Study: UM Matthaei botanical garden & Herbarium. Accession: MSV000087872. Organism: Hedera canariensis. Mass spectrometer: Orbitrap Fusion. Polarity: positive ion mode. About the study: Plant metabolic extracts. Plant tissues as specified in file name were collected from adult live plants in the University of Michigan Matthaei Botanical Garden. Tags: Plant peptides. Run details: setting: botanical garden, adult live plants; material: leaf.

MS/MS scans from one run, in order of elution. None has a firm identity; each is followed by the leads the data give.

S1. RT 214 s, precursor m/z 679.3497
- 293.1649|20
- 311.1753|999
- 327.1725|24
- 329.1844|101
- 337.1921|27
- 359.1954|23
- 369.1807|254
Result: [M+H]+ of C40H46N4O6; a weak lead is CCC12CC34CC(C(=O)OC)=C5Nc6ccccc6C5(CCN3C1C1CC3(C(C)O)C5OC5CN5CCC6(c7ccccc7NC16O2)C53)C4O or something close to it. Estimated probability 0.50.
Assigned peaks: 311.1753 C19H23N2O2+; 329.1844 C16H27NO6+•; 369.1807 C21H25N2O4+
Possible structures for C40H46N4O6 [M+H]+ (probability): 0.11 CCC12CC34CC(C(=O)OC)=C5Nc6ccccc6C5(CCN3C1C1CC3(C(C)O)C5OC5CN5CCC6(c7ccccc7NC16O2)C53)C4O; 0.05 CCC12CC34CC(C(=O)OC)=C5Nc6ccccc6C5(CCN3C1C1CC3(CCO)C5OC5CN5CCC6(c7ccccc7NC16O2)C53)C4O; 0.84 something else

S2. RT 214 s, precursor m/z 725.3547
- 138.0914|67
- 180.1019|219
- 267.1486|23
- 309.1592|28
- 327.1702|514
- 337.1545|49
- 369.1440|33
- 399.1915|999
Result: Small ions: 138.0914 C8H12NO+. Formula candidates: C41H49N4O8+, score 0.13.

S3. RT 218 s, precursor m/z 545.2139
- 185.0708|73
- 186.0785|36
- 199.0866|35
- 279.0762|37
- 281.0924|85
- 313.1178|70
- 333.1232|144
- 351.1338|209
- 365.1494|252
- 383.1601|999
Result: Precursor loses C6H10O5 to 383.1601, C6H12O6 to 365.1494. Formula candidates: C27H33N2O10+, score 0.17; C28H37N2O5S2+, score 0.16.

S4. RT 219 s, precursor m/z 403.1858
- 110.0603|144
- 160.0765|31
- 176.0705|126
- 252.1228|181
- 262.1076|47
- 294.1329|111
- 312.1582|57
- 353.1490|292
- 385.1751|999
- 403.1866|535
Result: Precursor loses H2O to 385.1751. Small ions: 110.0603 C6H8NO+.

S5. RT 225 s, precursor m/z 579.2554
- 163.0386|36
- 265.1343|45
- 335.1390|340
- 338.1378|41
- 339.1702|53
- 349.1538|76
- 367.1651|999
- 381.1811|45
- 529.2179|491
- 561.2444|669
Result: Best ion formula, uncertain: C28H39N2O11+. Estimated probability 0.83.
Assigned peaks: 265.1343 C17H17N2O+; 339.1702 C20H23N2O3+; 367.1651 C21H23N2O4+; 381.1811 C22H25N2O4+ (C6H14O7 lost); 529.2179 C27H33N2O9+ (CH6O2 lost); 561.2444 C28H37N2O10+ (H2O lost)

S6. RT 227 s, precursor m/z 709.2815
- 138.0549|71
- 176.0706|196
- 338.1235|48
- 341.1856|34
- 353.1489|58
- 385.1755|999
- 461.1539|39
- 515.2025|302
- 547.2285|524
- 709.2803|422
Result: Best ion formula, uncertain: C33H45N2O15+. Estimated probability 0.51.
Assigned peaks: 138.0549 C7H8NO2+; 176.0706 C10H10NO2+; 338.1235 C16H20NO7+; 353.1489 C20H21N2O4+; 385.1755 C21H25N2O5+; 515.2025 C26H31N2O9+ (C7H14O6 lost); 547.2285 C27H35N2O10+ (C6H10O5 lost); 709.2803 precursor

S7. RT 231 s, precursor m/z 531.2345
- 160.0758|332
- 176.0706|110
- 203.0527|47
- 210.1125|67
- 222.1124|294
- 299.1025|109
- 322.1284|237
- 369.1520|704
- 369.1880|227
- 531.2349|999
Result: C27H35N2O9+; most likely C27H34N2O9 as [M+H]+. No structure assigned. Estimated probability 0.97.
Assigned peaks: 160.0758 C10H10NO+; 176.0706 C10H10NO2+; 210.1125 C11H16NO3+; 222.1124 C12H16NO3+; 299.1025 C16H15N2O4+; 322.1284 C16H20NO6+; 531.2349 precursor
Possible structures for C27H34N2O9 [M+H]+ (probability): 0.07 COC(=O)C1=COC(C)C2CN3CCc4c([nH]c5cccc(OC6OC(CO)C(O)C(O)C6O)c45)C3CC12; 0.05 Glabratine, C=CC(CO)C1CC2c3[nH]c4cccc(OC5OC(CO)C(O)C(O)C5O)c4c3CCN2C=C1C(=O)OC; 0.03 COC(=O)C1=COC(C)C2CN3CCc4c([nH]c5ccc(OC6OC(CO)C(O)C(O)C6O)cc45)C3CC12 (in silico); 0.85 something else

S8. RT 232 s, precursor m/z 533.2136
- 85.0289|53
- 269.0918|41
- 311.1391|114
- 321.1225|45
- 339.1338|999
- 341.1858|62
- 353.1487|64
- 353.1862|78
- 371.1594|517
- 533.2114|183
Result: C26H33N2O10+; most likely C26H32N2O10 as [M+H]+. No structure assigned. Estimated probability 0.70.
Assigned peaks: 85.0289 C4H5O2+; 269.0918 C15H13N2O3+; 311.1391 C18H19N2O3+; 339.1338 C19H19N2O4+ (C7H14O6 lost); 341.1858 C20H25N2O3+ (C6H8O7 lost); 353.1862 C21H25N2O3+ (C5H8O7 lost); 371.1594 C20H23N2O5+ (C6H10O5 lost); 533.2114 precursor

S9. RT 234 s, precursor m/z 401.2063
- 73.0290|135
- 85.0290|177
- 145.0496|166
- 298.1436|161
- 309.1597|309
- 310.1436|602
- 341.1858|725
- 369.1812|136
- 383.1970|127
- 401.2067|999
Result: C22H29N2O5+; most likely C22H28N2O5 as [M+H]+. No structure assigned. This scan alone may not settle the call. Estimated probability 0.78.
Assigned peaks: 73.0290 C3H5O2+; 85.0290 C4H5O2+; 145.0496 C6H9O4+; 298.1436 C18H20NO3+ (C4H9NO2 lost); 309.1597 C19H21N2O2+ (C3H8O3 lost); 310.1436 C19H20NO3+ (C3H9NO2 lost); 341.1858 C20H25N2O3+ (C2H4O2 lost); 369.1812 C21H25N2O4+ (CH4O lost); 383.1970 C22H27N2O4+ (H2O lost); 401.2067 precursor

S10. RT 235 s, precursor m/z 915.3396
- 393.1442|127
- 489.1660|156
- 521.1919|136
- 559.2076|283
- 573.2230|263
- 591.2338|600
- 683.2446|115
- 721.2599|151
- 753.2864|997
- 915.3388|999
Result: Precursor loses C6H10O5 to 753.2864, C12H20O10 to 591.2338.

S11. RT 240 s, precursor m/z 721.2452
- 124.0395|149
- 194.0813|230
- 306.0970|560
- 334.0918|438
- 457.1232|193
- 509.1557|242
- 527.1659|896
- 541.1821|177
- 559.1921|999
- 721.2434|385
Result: Best ion formula, uncertain: C33H41N2O16+. Another ion of the same compound would help confirm this. Estimated probability 0.73.
Assigned peaks: 124.0395 C6H6NO2+; 194.0813 C10H12NO3+; 306.0970 C15H16NO6+; 334.0918 C16H16NO7+; 457.1232 C19H23NO12+•; 509.1557 C26H25N2O9+; 527.1659 C26H27N2O10+ (C7H14O6 lost); 541.1821 C27H29N2O10+ (C6H12O6 lost); 559.1921 C27H31N2O11+ (C6H10O5 lost); 721.2434 precursor

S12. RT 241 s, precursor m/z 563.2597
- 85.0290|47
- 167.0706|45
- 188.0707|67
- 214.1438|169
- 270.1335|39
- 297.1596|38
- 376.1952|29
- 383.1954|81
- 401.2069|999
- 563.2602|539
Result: C28H39N2O10+; most likely C28H38N2O10 as [M+H]+. No structure assigned. Likely class: Corynanthean-type alkaloids. Estimated probability 0.85.
Assigned peaks: 85.0290 C4H5O2+; 167.0706 C9H11O3+; 188.0707 C11H10NO2+; 214.1438 C11H20NO3+; 401.2069 C22H29N2O5+ (C6H10O5 lost); 563.2602 precursor

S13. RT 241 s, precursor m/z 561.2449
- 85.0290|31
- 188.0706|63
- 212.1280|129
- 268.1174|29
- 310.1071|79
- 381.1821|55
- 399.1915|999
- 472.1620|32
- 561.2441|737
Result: Best ion formula, uncertain: C28H37N2O10+. Estimated probability 0.79.
Assigned peaks: 188.0706 C11H10NO2+; 212.1280 C11H18NO3+; 310.1071 C18H16NO4+; 381.1821 C22H25N2O4+ (C6H12O6 lost); 399.1915 C22H27N2O5+ (C6H10O5 lost); 561.2441 precursor

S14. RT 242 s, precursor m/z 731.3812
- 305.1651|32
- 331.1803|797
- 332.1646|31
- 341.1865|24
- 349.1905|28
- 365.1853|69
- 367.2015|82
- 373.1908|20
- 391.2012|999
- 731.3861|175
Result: Formula candidates: C31H59N2O17+, score 0.28.

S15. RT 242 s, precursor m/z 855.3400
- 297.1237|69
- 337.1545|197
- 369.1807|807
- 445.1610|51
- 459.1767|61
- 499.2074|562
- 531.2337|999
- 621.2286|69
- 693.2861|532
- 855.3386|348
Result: Precursor loses C6H10O5 to 693.2861, C12H20O10 to 531.2337.

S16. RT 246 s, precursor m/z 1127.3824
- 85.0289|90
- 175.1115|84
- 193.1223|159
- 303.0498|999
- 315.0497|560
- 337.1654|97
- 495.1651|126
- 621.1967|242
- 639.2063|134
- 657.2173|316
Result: Small ions: 85.0289 C4H5O2+.

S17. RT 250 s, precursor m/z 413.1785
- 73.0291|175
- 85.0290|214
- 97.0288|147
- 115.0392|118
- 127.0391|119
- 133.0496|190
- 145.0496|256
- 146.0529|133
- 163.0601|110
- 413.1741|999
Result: Small ions: 163.0601 C6H11O5+, 145.0496 C6H9O4+, 133.0496 C5H9O4+, 127.0391 C6H7O3+, 115.0392 C5H7O3+, 97.0288 C5H5O2+.

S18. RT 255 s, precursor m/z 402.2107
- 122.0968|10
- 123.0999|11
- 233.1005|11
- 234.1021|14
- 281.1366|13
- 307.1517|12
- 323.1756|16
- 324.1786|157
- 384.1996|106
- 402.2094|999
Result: The ion is C22H29N2O5+. The selected precursor is its M+1 isotope peak.

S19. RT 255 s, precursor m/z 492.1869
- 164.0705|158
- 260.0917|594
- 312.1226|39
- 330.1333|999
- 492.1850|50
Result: [M+H]+ of C24H29NO10; a weak lead is Demethylisoalangiside, C=CC1C(OC2OC(CO)C(O)C(O)C2O)OC=C2C(=O)N3CCc4cc(O)c(O)cc4C3CC21 or something close to it. Likely class: Organooxygen compounds. Estimated probability 0.52.
Assigned peaks: 164.0705 C9H10NO2+; 260.0917 C14H14NO4+; 330.1333 C18H20NO5+ (C6H10O5 lost); 492.1850 precursor
Possible structures for C24H29NO10 [M+H]+ (probability): 0.41 Demethylisoalangiside, C=CC1C(OC2OC(CO)C(O)C(O)C2O)OC=C2C(=O)N3CCc4cc(O)c(O)cc4C3CC21; 0.59 something else

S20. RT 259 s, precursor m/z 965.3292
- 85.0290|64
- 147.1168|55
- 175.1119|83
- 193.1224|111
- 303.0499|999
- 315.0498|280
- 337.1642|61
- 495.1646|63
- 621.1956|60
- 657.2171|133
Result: Small ions: 147.1168 C11H15+, 85.0290 C4H5O2+.

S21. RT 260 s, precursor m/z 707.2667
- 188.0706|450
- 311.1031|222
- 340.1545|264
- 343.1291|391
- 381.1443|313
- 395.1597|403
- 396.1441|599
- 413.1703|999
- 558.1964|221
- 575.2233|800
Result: Precursor loses C5H8O4 to 575.2233. Formula candidates: C33H43N2O15+, score 0.54. If C33H43N2O15+: peaks explained: 575.2233 C28H35N2O11+, 558.1964 C28H32NO11+, 413.1703 C22H25N2O6+, 396.1441 C22H22NO6+, 395.1597 C22H23N2O5+, 381.1443 C21H21N2O5+, 343.1291 C18H19N2O5+, 340.1545 C20H22NO4+, 311.1031 C17H15N2O4+, 188.0706 C11H10NO2+.

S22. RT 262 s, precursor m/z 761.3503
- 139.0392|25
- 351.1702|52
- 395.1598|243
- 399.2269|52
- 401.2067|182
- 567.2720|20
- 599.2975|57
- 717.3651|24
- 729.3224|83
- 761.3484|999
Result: Precursor loses C6H10O5 to 599.2975. Small ions: 139.0392 C7H7O3+.

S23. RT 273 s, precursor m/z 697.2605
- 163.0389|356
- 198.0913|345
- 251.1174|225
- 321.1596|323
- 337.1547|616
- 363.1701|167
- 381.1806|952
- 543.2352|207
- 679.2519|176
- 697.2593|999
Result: Best ion formula, uncertain: C35H41N2O13+. Estimated probability 0.63.
Assigned peaks: 163.0389 C9H7O3+; 198.0913 C13H12NO+; 251.1174 C16H15N2O+; 321.1596 C20H21N2O2+; 337.1547 C20H21N2O3+; 363.1701 C22H23N2O3+; 381.1806 C22H25N2O4+; 543.2352 C28H35N2O9+ (C7H6O4 lost); 679.2519 C35H39N2O12+ (H2O lost); 697.2593 precursor

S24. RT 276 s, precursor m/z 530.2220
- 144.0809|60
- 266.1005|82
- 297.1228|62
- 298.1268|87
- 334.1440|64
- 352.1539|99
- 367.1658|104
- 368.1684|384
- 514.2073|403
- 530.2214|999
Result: The ion is C27H33N2O9+. The selected precursor is its M+1 isotope peak.

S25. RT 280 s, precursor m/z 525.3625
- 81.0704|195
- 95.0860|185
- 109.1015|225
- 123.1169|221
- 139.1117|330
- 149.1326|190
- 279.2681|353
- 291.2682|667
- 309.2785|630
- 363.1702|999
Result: Best ion formula, uncertain: C26H53O10+. This scan alone may not settle the call. Estimated probability 0.57.
Assigned peaks: 81.0704 C6H9+; 95.0860 C7H11+; 109.1015 C8H13+; 123.1169 C9H15+; 139.1117 C9H15O+; 149.1326 C11H17+; 279.2681 C19H35O+

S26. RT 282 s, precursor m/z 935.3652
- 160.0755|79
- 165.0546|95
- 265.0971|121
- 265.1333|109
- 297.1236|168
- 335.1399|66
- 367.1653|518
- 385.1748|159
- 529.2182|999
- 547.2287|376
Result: Small ions: 160.0755 C10H10NO+.

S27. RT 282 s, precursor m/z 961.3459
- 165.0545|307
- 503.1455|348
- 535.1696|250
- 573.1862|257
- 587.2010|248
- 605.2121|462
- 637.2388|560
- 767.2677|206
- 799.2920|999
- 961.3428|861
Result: Precursor loses C6H10O5 to 799.2920, C12H20O10 to 637.2388.

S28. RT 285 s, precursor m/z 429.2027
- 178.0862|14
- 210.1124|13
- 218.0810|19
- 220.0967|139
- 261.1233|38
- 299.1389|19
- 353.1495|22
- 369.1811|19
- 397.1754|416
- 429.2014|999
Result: [M+H]+ of C23H28N2O6; probably Carapanaubine, COC(=O)C1=COC(C)C2CN3CCC4(C(=O)Nc5cc(OC)c(OC)cc54)C3CC12 or a near isomer. Likely class: Indoles and derivatives. Estimated probability 0.80.
Assigned peaks: 218.0810 C12H12NO3+; 220.0967 C12H14NO3+; 261.1233 C14H17N2O3+ (C9H12O3 lost); 299.1389 C17H19N2O3+ (C6H10O3 lost); 353.1495 C20H21N2O4+ (C3H8O2 lost); 369.1811 C21H25N2O4+ (C2H4O2 lost); 397.1754 C22H25N2O5+ (CH4O lost); 429.2014 precursor
Possible structures for C23H28N2O6 [M+H]+ (probability): 0.35 Carapanaubine, COC(=O)C1=COC(C)C2CN3CCC4(C(=O)Nc5cc(OC)c(OC)cc54)C3CC12; 0.25 Isomajdine, COC(=O)C1=COC(C)C2CN3CCC4(C(=O)Nc5c4ccc(OC)c5OC)C3CC12; 0.40 something else

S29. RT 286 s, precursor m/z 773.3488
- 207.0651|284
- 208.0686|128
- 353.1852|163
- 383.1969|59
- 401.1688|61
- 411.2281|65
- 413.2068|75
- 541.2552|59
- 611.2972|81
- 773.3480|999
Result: Precursor loses C6H10O5 to 611.2972.

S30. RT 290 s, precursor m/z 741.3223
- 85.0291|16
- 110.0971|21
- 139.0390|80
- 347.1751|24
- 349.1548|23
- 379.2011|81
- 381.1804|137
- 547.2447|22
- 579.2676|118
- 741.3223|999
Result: Small ions: 139.0390 C7H7O3+.
